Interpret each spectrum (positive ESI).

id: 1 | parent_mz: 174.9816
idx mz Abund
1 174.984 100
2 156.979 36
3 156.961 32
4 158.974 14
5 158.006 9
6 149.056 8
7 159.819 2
Likely inorganic or metal-containing ion. This scan alone may not settle the call. tR 77 s.

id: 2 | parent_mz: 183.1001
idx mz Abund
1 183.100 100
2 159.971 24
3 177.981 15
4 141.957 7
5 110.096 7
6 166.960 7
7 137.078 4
Likely inorganic or metal-containing ion. This scan alone may not settle the call. tR 82 s.

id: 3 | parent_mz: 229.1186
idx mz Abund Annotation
1 183.113 100 C9H15N2O2+
2 116.070 70 C5H10NO2+
3 229.121 66 precursor
4 118.089 31
5 84.042 18
6 114.089 17
7 133.101 17
8 86.095 13 C5H12N+
9 192.832 11
10 211.106 10 C10H15N2O3+
11 184.116 9
12 203.022 6
13 191.164 4
14 188.967 3
[M+H]+ of C10H16N2O4; a weak lead is Pyroglutamylvaline, CC(C)C(NC(=O)C1CCC(=O)N1)C(=O)O or something close to it. Likely class: Carboxylic acids and derivatives. This scan alone may not settle the call. tR 84 s.
Structure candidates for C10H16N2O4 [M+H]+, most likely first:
Pyroglutamylvaline, CC(C)C(NC(=O)C1CCC(=O)N1)C(=O)O 0.57
3-(3,6-dioxo-5-propan-2-ylpiperazin-2-yl)propanoic acid, CC(C)C1NC(=O)C(CCC(=O)O)NC1=O 0.04
none of these 0.39

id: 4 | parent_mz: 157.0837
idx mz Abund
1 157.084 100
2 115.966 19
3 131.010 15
Likely inorganic or metal-containing ion. This scan alone may not settle the call. tR 88 s.

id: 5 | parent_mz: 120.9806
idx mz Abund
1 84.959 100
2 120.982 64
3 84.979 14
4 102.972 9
Probably not a sample metabolite as such: calcium adduct ion, CaCH5O4+. tR 89 s.

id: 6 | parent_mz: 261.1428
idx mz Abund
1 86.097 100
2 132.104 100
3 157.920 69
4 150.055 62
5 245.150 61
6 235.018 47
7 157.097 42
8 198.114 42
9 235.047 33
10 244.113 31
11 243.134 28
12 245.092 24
[M+H]+ of C11H20N2O5; a weak lead is gamma-Glutamylleucine, CC(C)CC(NC(=O)CCC(N)C(=O)O)C(=O)O or something close to it. tR 90 s.

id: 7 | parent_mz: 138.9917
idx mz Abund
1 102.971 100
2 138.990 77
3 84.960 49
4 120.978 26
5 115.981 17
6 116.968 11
Probably not a sample metabolite as such: calcium adduct ion, CaCH7O5+. tR 90 s.

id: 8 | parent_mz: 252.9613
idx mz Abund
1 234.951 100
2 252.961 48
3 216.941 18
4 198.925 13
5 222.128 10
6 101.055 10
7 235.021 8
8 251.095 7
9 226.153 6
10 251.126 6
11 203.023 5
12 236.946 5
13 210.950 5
Likely inorganic or metal-containing ion. This scan alone may not settle the call. tR 91 s.

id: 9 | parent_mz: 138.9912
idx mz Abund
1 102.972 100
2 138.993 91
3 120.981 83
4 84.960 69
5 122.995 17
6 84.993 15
Probably not a sample metabolite as such: calcium adduct ion, CaCH7O5+. tR 92 s.

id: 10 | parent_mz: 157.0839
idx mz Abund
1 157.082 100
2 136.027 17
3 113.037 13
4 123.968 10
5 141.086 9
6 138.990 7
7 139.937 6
Best ion formula, uncertain: C6H14NaO3+. This scan alone may not settle the call. tR 92 s.

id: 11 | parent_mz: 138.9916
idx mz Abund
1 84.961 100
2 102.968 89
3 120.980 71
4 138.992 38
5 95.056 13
Probably not a sample metabolite as such: calcium adduct ion, CaCH7O5+. tR 93 s.

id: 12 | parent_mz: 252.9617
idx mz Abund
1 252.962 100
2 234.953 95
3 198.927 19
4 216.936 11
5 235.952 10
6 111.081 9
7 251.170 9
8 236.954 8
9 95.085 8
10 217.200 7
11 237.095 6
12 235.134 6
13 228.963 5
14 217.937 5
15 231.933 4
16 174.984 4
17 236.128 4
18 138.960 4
Likely inorganic or metal-containing ion. tR 93 s.

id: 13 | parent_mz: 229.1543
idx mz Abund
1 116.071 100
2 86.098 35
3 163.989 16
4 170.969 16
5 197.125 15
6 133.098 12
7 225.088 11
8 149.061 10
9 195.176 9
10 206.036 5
Fragments with one fitting formula: 116.071 C5H10NO2+, 86.098 C5H12N+. Formula candidates: C11H21N2O3+ 0.14. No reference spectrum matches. tR 94 s.

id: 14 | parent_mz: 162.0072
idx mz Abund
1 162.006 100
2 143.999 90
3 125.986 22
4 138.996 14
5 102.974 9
Likely inorganic or metal-containing ion. This scan alone may not settle the call. tR 96 s.

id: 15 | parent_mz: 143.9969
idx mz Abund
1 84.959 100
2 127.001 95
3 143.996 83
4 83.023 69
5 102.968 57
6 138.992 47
Likely inorganic or metal-containing ion. This scan alone may not settle the call. tR 97 s.

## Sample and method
Species: Homo sapiens
MS platform: maXis
Study design: Skin swabs from healthy women were analysed by LC-MS/MS to study chemical changes on facial skin relevant to a beauty product. Samples come from several skin sites (A and B series, sites 01-03) across panelists and plates, with blanks and a reference personal care product.
Sample metadata: material: facial skin swab; method: C18 reverse phase, ESI positive, maXis; extract: ethanol-water 1:1; clinical group: healthy
Dataset: Shiseido skin samples
